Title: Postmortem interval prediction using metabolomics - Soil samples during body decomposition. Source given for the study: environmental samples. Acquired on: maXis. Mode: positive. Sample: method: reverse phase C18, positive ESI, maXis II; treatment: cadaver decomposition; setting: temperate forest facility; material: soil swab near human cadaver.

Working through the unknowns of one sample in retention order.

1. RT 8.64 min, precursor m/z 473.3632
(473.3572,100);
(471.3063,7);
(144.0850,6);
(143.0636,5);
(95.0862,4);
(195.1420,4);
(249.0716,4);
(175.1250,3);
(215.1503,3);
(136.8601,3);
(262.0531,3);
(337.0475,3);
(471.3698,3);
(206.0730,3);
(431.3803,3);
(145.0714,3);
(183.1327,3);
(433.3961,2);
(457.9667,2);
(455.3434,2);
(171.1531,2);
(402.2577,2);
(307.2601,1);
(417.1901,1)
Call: Ion formula probably C28H50NaO4+. Another ion of the same compound would help confirm this.

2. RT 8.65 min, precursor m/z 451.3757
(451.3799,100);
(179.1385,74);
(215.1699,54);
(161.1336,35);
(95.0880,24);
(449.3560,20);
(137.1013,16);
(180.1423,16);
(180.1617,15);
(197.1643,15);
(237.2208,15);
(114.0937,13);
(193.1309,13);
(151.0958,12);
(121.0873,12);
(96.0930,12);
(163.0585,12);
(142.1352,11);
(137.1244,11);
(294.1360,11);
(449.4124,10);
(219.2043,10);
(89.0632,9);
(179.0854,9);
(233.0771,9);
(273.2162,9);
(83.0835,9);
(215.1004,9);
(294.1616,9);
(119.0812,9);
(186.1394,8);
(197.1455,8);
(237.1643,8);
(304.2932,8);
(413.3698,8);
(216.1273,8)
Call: Ion formula probably C28H51O4+. A better scan would help confirm this. Much of the strong signal is not assigned to this ion.

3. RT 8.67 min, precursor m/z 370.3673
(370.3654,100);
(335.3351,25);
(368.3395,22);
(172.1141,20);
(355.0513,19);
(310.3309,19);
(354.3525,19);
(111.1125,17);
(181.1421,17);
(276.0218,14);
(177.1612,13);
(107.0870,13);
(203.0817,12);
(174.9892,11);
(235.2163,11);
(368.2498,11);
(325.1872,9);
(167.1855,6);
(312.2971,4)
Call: Ion formula probably C23H48NO2+. A better scan would help confirm this. Much of the strong signal is not assigned to this ion.

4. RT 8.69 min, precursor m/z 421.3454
(217.1570,100) <C15H21O+>;
(421.3474,78) <C30H45O+ precursor>;
(199.0005,31);
(180.9880,28);
(173.1324,17) <C13H17+>;
(133.0807,12);
(293.1142,12);
(189.1608,11);
(419.3206,11);
(169.0949,11);
(139.1079,10);
(99.0782,10);
(149.1038,9);
(171.1149,9) <C13H15+>;
(243.1569,9);
(311.1223,8);
(213.1451,8);
(147.1215,8);
(231.1734,7) <C16H23O+ (loss of C14H22)>;
(401.2638,7);
(180.9619,7);
(201.1634,7) <C15H21+>;
(403.3847,7);
(162.9750,7);
(191.1480,7);
(200.1624,7);
(237.0475,7);
(303.1774,7);
(257.1750,7);
(218.1540,6);
(325.2433,6);
(377.3289,6);
(135.1198,6);
(175.1415,6);
(179.1800,6) <C13H23+>;
(193.1582,6) <C13H21O+>
Call: Ion formula probably C30H45O+.
Possible structures for C30H46O2 [M+H-H2O]+ (probability): CC(C)C1C(O)CC2(C)CCC3(C)C(=CCC4C5(C)C=CC(=O)C(C)(C)C5CCC43C)C12: 14%; other: 86%

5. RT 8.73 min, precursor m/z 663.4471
(663.4523,100) <C42H64O4P+ precursor>;
(495.2596,60);
(551.3308,46) <C34H48O4P+ (loss of C8H16)>;
(383.1430,38) <C22H24O4P+>;
(439.2008,35) <C26H32O4P+>;
(327.0775,32);
(607.3920,31) <C38H56O4P+ (loss of C4H8)>;
(552.3331,25);
(607.3586,23);
(496.2685,20);
(608.3981,15);
(608.3683,15);
(251.0499,12);
(440.2019,11);
(328.0746,10);
(384.1475,8);
(661.4634,7);
(609.3929,6);
(497.2608,5);
(661.4883,5);
(383.0717,4);
(497.2277,4);
(553.3489,4) <C34H50O4P+ (loss of C8H14)>;
(308.1168,4);
(363.1654,3);
(307.1159,3);
(117.0975,3);
(497.3191,3) <C31H46O3P+ (loss of C11H18O)>;
(249.9378,3);
(642.5258,3);
(171.0961,3);
(439.1406,3);
(441.1930,3);
(660.5057,3);
(181.1214,3);
(241.0353,3)
Call: Likely Tris(2,4-di-tert-butylphenyl)phosphate, CC(C)(C)c1ccc(OP(=O)(Oc2ccc(C(C)(C)C)cc2C(C)(C)C)Oc2ccc(C(C)(C)C)cc2C(C)(C)C)c(C(C)(C)C)c1 (C42H63O4P, [M+H]+). Class: Organic phosphoric acids and derivatives.
Possible structures for C42H63O4P [M+H]+ (probability): Tris(2,4-di-tert-butylphenyl)phosphate, CC(C)(C)c1ccc(OP(=O)(Oc2ccc(C(C)(C)C)cc2C(C)(C)C)Oc2ccc(C(C)(C)C)cc2C(C)(C)C)c(C(C)(C)C)c1: 79%; other: 21%

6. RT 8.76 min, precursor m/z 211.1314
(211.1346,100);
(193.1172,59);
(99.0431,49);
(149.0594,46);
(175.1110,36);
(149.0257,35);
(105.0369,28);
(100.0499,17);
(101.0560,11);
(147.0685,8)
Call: Ion formula probably C12H19O3+. A better scan would help confirm this.

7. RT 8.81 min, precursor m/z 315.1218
(149.0585,100) <C9H9O2+ (piece *CCOC(=O)c1ccccc1)>;
(149.0279,22);
(105.0323,15) <C7H5O+ benzoyl>;
(280.2020,12);
(313.1802,11);
(313.2957,11);
(241.1085,10);
(150.0600,10);
(298.2124,9);
(313.2231,9);
(269.1075,9)
Call: Likely Diethylene glycol dibenzoate, O=C(OCCOCCOC(=O)c1ccccc1)c1ccccc1 (C18H18O5, [M+H]+).
Possible structures for C18H18O5 [M+H]+ (probability): Diethylene glycol dibenzoate, O=C(OCCOCCOC(=O)c1ccccc1)c1ccccc1: 76%; other: 24%

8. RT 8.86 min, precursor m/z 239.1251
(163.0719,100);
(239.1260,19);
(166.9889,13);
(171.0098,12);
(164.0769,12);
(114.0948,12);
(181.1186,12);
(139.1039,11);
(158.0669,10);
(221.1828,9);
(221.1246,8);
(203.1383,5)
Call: Ion formula probably C13H19O4+. A better scan would help confirm this. Much of the strong signal is not assigned to this ion.

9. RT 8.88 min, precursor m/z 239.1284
(163.0741,100) <C10H11O2+ (loss of C3H8O2)>;
(105.0346,19) <C7H5O+ (loss of C6H14O3)>;
(117.0934,17);
(181.0508,17) <C9H9O4+ (loss of C4H10)>;
(85.0985,16);
(163.0505,15);
(222.1266,14);
(239.1293,14) <C13H19O4+ precursor>;
(216.9769,13);
(151.0135,11);
(221.1338,11);
(164.0781,10)
Call: C13H19O4+; most likely C13H18O4 as [M+H]+. No structure assigned. Class: Benzene and substituted derivatives. A better scan would help confirm this.
Possible structures for C13H18O4 [M+H]+ (probability): 1-(2-hydroxypropoxy)propan-2-yl benzoate, CC(O)COCC(C)OC(=O)c1ccccc1: 29%; 1-(1-hydroxypropan-2-yloxy)propan-2-yl benzoate, CC(CO)OCC(C)OC(=O)c1ccccc1: 6%; other: 65%

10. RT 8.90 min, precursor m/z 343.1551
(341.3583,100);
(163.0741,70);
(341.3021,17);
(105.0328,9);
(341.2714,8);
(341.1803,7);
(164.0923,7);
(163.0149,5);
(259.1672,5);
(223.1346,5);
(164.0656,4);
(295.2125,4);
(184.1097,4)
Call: Ion formula probably C20H23O5+. A better scan would help confirm this. Much of the strong signal is not assigned to this ion.

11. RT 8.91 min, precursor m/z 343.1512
(163.0758,100) <C10H11O2+ (loss of C10H12O3)>;
(341.3641,90);
(173.1084,13);
(105.0330,11) <C7H5O+>;
(164.0630,11);
(111.1212,8);
(163.0350,7);
(341.0790,7);
(187.1958,7);
(158.1525,6);
(241.2497,5);
(341.2583,5);
(340.7289,4);
(248.1119,4);
(340.3627,4)
Call: [M+H]+ of C20H22O5; a weak lead is Di(propylene glycol) dibenzoate, CC(COCC(C)OC(=O)c1ccccc1)OC(=O)c1ccccc1 or something close to it.
Possible structures for C20H22O5 [M+H]+ (probability): Di(propylene glycol) dibenzoate, CC(COCC(C)OC(=O)c1ccccc1)OC(=O)c1ccccc1: 21%; 2-(2-benzoyloxypropoxy)propyl benzoate, CC(COC(=O)c1ccccc1)OCC(C)OC(=O)c1ccccc1: 6%; 3-(3-benzoyloxypropoxy)propyl benzoate, O=C(OCCCOCCCOC(=O)c1ccccc1)c1ccccc1: 6%; 2-(1-benzoyloxypropan-2-yloxy)propyl benzoate, CC(COC(=O)c1ccccc1)OC(C)COC(=O)c1ccccc1: 4%; other: 63%

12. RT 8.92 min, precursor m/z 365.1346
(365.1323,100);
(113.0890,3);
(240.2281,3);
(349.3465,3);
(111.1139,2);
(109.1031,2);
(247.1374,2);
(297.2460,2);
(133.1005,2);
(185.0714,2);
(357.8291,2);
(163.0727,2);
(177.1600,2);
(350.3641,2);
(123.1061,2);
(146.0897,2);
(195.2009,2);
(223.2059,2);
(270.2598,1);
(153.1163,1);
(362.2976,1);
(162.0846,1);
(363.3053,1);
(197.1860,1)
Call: The ion is C20H22NaO5+. Another ion of the same compound would help confirm this.

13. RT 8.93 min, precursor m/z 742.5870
(262.2516,100) <C18H32N+>;
(724.5729,60) <C42H78NO8+ (loss of H2O)>;
(562.5150,48) <C36H68NO3+ (loss of C6H12O6)>;
(725.5676,37);
(263.2585,24);
(563.5050,21) <C36H67O4+ (loss of C6H13NO5)>;
(544.5079,19) <C36H66NO2+ (loss of C6H14O7)>;
(280.2619,14) <C18H34NO+>;
(532.5008,13);
(262.1976,12);
(250.2462,11);
(562.4542,10);
(263.1506,9) <C12H23O6+>;
(280.2302,8) <C17H30NO2+>;
(740.5745,8);
(245.2237,8) <C18H29+>;
(725.4534,8);
(546.5168,7);
(115.0728,7);
(251.2507,7);
(242.1778,7) <C13H24NO3+>;
(726.5754,6);
(444.3276,6) <C24H46NO6+>;
(742.5915,6);
(247.2496,6);
(346.2554,6);
(331.2241,5) <C21H31O3+>;
(580.5201,5);
(739.5599,5);
(564.4316,5);
(725.5114,5);
(166.1641,5);
(282.2913,5);
(300.2800,5);
(285.2034,5) <C16H29O4+>;
(545.5259,5) <C37H69O2+ (loss of C5H11NO7)>
Call: Likely the lipid HexCer 36:2;O3 (C42H79NO9, [M+H]+).

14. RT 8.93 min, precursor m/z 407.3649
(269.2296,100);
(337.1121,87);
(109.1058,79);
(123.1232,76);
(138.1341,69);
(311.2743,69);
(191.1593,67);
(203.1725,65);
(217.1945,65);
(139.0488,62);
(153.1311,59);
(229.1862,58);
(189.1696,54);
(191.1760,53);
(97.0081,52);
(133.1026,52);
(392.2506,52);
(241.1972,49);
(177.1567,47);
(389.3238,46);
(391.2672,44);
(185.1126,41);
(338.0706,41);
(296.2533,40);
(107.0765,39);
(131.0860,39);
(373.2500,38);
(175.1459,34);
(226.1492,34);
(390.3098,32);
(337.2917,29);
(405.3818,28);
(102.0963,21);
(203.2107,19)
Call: Ion formula probably C30H47+. A better scan would help confirm this. Much of the strong signal is not assigned to this ion.

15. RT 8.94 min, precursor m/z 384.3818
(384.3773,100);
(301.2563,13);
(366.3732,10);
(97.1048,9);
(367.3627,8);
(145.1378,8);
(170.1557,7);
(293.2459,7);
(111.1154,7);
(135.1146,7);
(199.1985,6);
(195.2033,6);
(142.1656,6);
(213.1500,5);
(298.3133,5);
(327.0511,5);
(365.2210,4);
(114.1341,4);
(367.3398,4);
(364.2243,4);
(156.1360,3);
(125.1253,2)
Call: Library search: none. No formula scored well. Neutral losses: H2O to 366.3732. Low-mass fragments fit 170.1557 C10H20NO+, 111.1154 C8H15+.

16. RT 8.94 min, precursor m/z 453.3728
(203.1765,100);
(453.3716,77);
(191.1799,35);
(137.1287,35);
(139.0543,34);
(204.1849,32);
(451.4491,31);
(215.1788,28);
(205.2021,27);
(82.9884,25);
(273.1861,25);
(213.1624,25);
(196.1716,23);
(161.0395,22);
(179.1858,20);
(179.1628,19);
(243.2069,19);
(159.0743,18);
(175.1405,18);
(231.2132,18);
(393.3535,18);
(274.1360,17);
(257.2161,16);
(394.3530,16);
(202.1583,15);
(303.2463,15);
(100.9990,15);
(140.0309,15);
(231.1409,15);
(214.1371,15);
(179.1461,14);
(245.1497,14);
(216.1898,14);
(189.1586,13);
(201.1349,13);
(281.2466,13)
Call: Ion formula probably C31H49O2+. A better scan would help confirm this. Much of the strong signal is not assigned to this ion.
